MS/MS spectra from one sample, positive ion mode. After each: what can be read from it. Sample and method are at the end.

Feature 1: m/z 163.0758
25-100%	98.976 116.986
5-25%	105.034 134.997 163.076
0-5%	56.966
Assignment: Likely calcium adduct ion: CaC4H15N2O2+. Confidence 0.69. Retention time: 14.7 min.

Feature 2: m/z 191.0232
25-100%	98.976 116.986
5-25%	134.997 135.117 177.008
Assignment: Likely calcium adduct ion: CaC5H11O5+. Confidence 0.88. Retention time: 15.0 min.

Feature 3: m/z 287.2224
25-100%	69.071 [C5H9+] 111.117 [C8H15+]
5-25%	57.071 [C4H9+] 80.973 93.071 [C7H9+] 123.081 [C8H11O+] 133.101 [C10H13+] 161.133 195.041 229.196 269.227
Assignment: [M+H]+ of C16H30O4, probably 2,2,4-Trimethyl-1,3-pentadienol diisobutyrate, CC(C)C(=O)OCC(C)(C)C(OC(=O)C(C)C)C(C)C. Class: Carboxylic acids and derivatives. Confidence 0.88. Retention time: 15.4 min.
Possible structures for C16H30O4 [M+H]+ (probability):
  2,2,4-Trimethyl-1,3-pentadienol diisobutyrate, CC(C)C(=O)OCC(C)(C)C(OC(=O)C(C)C)C(C)C: 88%
  other: 12%

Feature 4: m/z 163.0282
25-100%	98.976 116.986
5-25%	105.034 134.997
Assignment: Likely inorganic or metal-containing ion. Confidence 0.80. Retention time: 14.8 min.

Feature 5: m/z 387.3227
25-100%	115.087 [C5H11N2O+]
5-25%	70.066 [C4H8N+] 116.071 [C5H10NO2+] 351.302 [C21H39N2O2+] 369.313 [C21H41N2O3+] 387.322 [precursor]
Assignment: [M+H]+ of C21H42N2O4; probably 3-hydroxyhexadecanoyl ornithine, CCCCCCCCCCCCCC(O)CC(=O)NC(CCCN)C(=O)O or a near isomer. Class: Carboxylic acids and derivatives. Confidence 0.72. Retention time: 15.4 min.
Possible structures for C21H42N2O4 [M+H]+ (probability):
  3-hydroxyhexadecanoyl ornithine, CCCCCCCCCCCCCC(O)CC(=O)NC(CCCN)C(=O)O: 38%
  other: 62%

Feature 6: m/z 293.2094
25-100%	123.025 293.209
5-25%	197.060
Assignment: Ion formula C16H30NaO3+; adduct and structure open. Another ion of the same compound would help confirm this. Retention time: 15.2 min.

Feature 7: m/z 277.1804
25-100%	235.170 [C15H23O2+] 277.181 [precursor]
5-25%	57.071 [C4H9+] 81.071 [C6H9+] 179.107 [C11H15O2+]
0-5%	69.071 [C5H9+] 151.112 [C10H15O+]
Assignment: Tentatively (2,6-ditert-butyl-4-formylphenyl) acetate, CC(=O)Oc1c(C(C)(C)C)cc(C=O)cc1C(C)(C)C or a related isomer (C17H24O3, [M+H]+). Confidence 0.50. Retention time: 15.5 min.
Possible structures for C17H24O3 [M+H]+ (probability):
  (2,6-ditert-butyl-4-formylphenyl) acetate, CC(=O)Oc1c(C(C)(C)C)cc(C=O)cc1C(C)(C)C: 34%
  (2,4-ditert-butyl-6-formylphenyl) acetate, CC(=O)Oc1c(C=O)cc(C(C)(C)C)cc1C(C)(C)C: 5%
  (3,6-ditert-butyl-2-formylphenyl) acetate, CC(=O)Oc1c(C(C)(C)C)ccc(C(C)(C)C)c1C=O: 3%
  CC(=O)OC=C1C=C(C(C)(C)C)C(=O)C(C(C)(C)C)=C1: 3%
  other: 55%

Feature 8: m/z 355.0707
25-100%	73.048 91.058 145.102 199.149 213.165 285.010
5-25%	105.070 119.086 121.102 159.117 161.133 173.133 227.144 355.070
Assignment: Likely siloxane background ion. This scan alone may not settle the call. Confidence 0.93. Retention time: 14.8 min.

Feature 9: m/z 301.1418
25-100%	301.142 [precursor]
5-25%	69.071 [C5H9+] 95.086 [C7H11+] 109.102 [C8H13+] 121.102 [C9H13+] 135.117 [C10H15+] 191.180 209.191 287.222
0-5%	57.071 [C4H9+] 81.071 [C6H9+] 83.086 [C6H11+] 107.086 [C8H11+] 245.080 [C12H14NaO4+]
Assignment: Ion formula C16H22NaO4+; adduct and structure open. Class: Benzene and substituted derivatives. Another ion of the same compound would help confirm this. Confidence 0.98. Retention time: 14.8 min.

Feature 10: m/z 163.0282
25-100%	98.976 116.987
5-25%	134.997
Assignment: Likely inorganic or metal-containing ion. Confidence 0.80. Retention time: 15.1 min.

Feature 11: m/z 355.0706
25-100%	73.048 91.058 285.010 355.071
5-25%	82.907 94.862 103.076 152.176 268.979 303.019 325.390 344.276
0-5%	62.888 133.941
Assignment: Likely siloxane background ion. Confidence 0.95. Retention time: 15.3 min.

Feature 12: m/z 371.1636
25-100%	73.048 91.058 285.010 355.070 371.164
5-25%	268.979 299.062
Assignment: Likely siloxane background ion. Confidence 0.95. Retention time: 15.3 min.

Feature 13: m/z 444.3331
25-100%	57.071 [C4H9+ from *C(C)(C)C] 89.060 121.066 [C8H9O+] 133.086 165.092 [C10H13O2+] 315.181 [C16H27O6+ from *c1ccc(OCCOCCOCCOCCOCCO)cc1]
5-25%	147.081 [C10H11O+] 209.118 [C12H17O3+] 233.191 [C16H25O+ from *CCOc1ccc(C(C)(C)CC(C)(C)C)cc1] 277.217 427.307 [C24H43O6+]
0-5%	55.064 131.841 176.107 [C11H14NO+]
Assignment: [M+NH4]+ of C24H42O6, probably CC(C)(C)CC(C)(C)c1ccc(OCCOCCOCCOCCOCCO)cc1. Class: Benzene and substituted derivatives. Confidence 0.77. Retention time: 15.6 min.
Possible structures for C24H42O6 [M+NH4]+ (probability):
  CC(C)(C)CC(C)(C)c1ccc(OCCOCCOCCOCCOCCO)cc1: 77%
  other: 23%

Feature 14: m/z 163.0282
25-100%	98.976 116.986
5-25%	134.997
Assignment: Likely inorganic or metal-containing ion. Confidence 0.80. Retention time: 15.5 min.

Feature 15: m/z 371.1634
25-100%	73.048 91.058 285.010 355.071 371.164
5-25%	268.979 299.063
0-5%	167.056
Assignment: Likely siloxane background ion. Confidence 0.95. Retention time: 14.9 min.

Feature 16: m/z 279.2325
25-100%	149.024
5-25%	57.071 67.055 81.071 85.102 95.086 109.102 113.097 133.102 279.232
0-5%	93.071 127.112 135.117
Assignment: Ion formula C18H31O2+; adduct and structure open. Much of the strong signal is not assigned to this ion. Retention time: 15.0 min.

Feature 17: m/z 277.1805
25-100%	235.170 [C15H23O2+] 277.181 [precursor]
5-25%	57.071 [C4H9+] 179.107 [C11H15O2+]
Assignment: Tentatively (2,6-ditert-butyl-4-formylphenyl) acetate, CC(=O)Oc1c(C(C)(C)C)cc(C=O)cc1C(C)(C)C or a related isomer (C17H24O3, [M+H]+). Confidence 0.51. Retention time: 15.1 min.
Possible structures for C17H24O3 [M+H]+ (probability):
  (2,6-ditert-butyl-4-formylphenyl) acetate, CC(=O)Oc1c(C(C)(C)C)cc(C=O)cc1C(C)(C)C: 35%
  (2,4-ditert-butyl-6-formylphenyl) acetate, CC(=O)Oc1c(C=O)cc(C(C)(C)C)cc1C(C)(C)C: 5%
  (3,6-ditert-butyl-2-formylphenyl) acetate, CC(=O)Oc1c(C(C)(C)C)ccc(C(C)(C)C)c1C=O: 3%
  CC(=O)OC=C1C=C(C(C)(C)C)C(=O)C(C(C)(C)C)=C1: 3%
  other: 54%

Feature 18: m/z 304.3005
25-100%	91.055 [C7H7+] 304.301 [precursor]
5-25%	58.066 [C3H8N+] 212.238 [C14H30N+]
0-5%	98.976 116.986 123.870 186.030 196.210
Assignment: [M]+ of C21H38N; probably Benzododecinium, CCCCCCCCCCCC[N+](C)(C)Cc1ccccc1 or a near isomer. Class: Benzene and substituted derivatives. Confidence 0.85. Retention time: 15.0 min.
Possible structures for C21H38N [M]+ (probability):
  Benzododecinium, CCCCCCCCCCCC[N+](C)(C)Cc1ccccc1: 85%
  other: 15%

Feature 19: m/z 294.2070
25-100%	161.097 [C11H13O+] 203.107 221.118 [C13H17O3+] 261.149 276.173 [C17H24O3+•]
5-25%	57.071 [C4H9+] 62.042 82.065 [C5H8N+] 82.882 87.867 114.103 116.054 182.934 256.822
Assignment: Tentative composition C17H28NO3+. Confidence 0.75. Retention time: 15.0 min.

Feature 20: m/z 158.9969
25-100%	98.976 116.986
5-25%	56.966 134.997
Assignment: Likely inorganic or metal-containing ion. Confidence 0.80. Retention time: 15.0 min.

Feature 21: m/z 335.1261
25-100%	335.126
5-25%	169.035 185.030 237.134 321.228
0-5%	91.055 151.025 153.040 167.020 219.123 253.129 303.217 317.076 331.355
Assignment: Ion formula C19H20NaO4+; adduct and structure open. Another ion of the same compound would help confirm this. Retention time: 14.9 min.

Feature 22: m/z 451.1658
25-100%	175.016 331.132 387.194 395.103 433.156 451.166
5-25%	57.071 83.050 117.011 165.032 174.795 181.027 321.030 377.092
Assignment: Tentative formulas, best first: C24H29NaO5P+, score 0.19. Mass differences fit H2O to 433.156, C4H8 to 395.103. Small ions: 83.050 C5H7O+. Retention time: 15.2 min.

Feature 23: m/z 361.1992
25-100%	129.019 [C5H5O4+] 243.136 [C14H20NaO2+]
5-25%	185.082 [C9H13O4+] 315.158 [C17H24NaO4+] 361.201 [precursor]
0-5%	73.883 91.025 145.103 219.853 259.093 260.160 261.810 276.222 344.934
Assignment: Tentative composition C19H30NaO5+. Another ion of the same compound would help confirm this. Confidence 0.85. Retention time: 15.1 min.

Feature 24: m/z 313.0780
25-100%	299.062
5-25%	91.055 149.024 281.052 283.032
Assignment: Likely siloxane background ion. Confidence 0.95. Retention time: 15.3 min.

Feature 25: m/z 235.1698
25-100%	235.170 [precursor]
5-25%	57.071 [C4H9+ from *C(C)(C)C] 95.086 [C7H11+] 151.076 [C9H11O2+] 179.107 [C11H15O2+ from *c1cc(C=O)cc(C(C)(C)C)c1O]
0-5%	81.071 [C6H9+] 85.102 [C6H13+] 102.021 133.065 [C9H9O+] 135.081 [C9H11O+] 136.109 147.117 [C11H15+] 161.097 [C11H13O+] 165.091 [C10H13O2+]
Assignment: [M+H]+ of C15H22O2, probably 3,5-Ditert-butyl-4-hydroxybenzaldehyde, CC(C)(C)c1cc(C=O)cc(C(C)(C)C)c1O. Confidence 0.82. Retention time: 15.1 min.
Possible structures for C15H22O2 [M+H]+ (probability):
  3,5-Ditert-butyl-4-hydroxybenzaldehyde, CC(C)(C)c1cc(C=O)cc(C(C)(C)C)c1O: 82%
  3,5-Di-tert-butylsalicylaldehyde, CC(C)(C)c1cc(C=O)c(O)c(C(C)(C)C)c1: 6%
  other: 12%

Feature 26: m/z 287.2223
25-100%	57.071 [C4H9+] 95.086 [C7H11+] 175.016 191.180 [C14H23+] 209.191 [C14H25O+] 231.079
5-25%	81.071 [C6H9+] 83.086 [C6H11+] 93.071 [C7H9+] 107.086 [C8H11+] 109.102 [C8H13+] 121.102 [C9H13+] 135.117 [C10H15+] 251.201 [C16H27O2+]
Assignment: Tentative composition C16H31O4+. Confidence 0.67. Retention time: 14.8 min.

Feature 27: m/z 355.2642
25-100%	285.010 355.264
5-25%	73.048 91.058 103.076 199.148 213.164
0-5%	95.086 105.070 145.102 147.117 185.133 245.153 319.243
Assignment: Ion formula C24H35O2+; adduct and structure open. This scan alone may not settle the call. Retention time: 14.8 min.

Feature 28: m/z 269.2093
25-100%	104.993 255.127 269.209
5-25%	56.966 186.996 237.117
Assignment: Ion formula C14H30NaO3+; adduct and structure open. Another ion of the same compound would help confirm this. Much of the strong signal is not assigned to this ion. Retention time: 15.3 min.

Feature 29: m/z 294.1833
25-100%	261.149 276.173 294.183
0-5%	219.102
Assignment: Tentative formulas, best first: C14H29ClNO3+, score 0.09. Mass differences fit H2O to 276.173. Retention time: 15.1 min.

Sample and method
Source: Erwinia endophytica
MS platform: Q Exactive
Preparation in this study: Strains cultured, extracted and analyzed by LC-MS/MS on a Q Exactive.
Strain: BSTT30
Dataset: Tiny Earth JGI strains Batch 1
Keywords: Tiny Earth, JGI, Antibiotic Discovery
